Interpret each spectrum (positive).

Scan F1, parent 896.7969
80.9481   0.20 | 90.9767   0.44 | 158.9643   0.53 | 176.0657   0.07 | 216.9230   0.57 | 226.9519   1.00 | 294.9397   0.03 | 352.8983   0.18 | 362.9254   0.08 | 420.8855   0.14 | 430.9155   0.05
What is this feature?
Likely salt cluster ion: C12H12O24ClNa14+. RT 0.3 min.

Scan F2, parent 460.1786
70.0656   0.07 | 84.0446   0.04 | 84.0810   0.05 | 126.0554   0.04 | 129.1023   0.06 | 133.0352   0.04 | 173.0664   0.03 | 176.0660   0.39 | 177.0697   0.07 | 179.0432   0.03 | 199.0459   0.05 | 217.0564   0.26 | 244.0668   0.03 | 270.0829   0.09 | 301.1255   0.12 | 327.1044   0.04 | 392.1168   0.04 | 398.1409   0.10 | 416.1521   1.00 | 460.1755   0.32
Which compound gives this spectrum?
By mass alone: 129.1023 C6H13N2O+, 84.0810 C5H10N+, 70.0656 C4H8N+. RT 0.4 min.

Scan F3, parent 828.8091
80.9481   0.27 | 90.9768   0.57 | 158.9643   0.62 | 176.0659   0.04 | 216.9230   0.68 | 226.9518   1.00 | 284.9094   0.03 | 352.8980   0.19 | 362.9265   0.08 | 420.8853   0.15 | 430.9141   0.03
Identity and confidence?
Likely salt cluster ion: C11H11O22ClNa13+. RT 0.3 min.

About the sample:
Study organism: Bacteria
Mass spectrometer: Q Exactive
Strain: JB182
Project: Cheese culture extracts 20190516
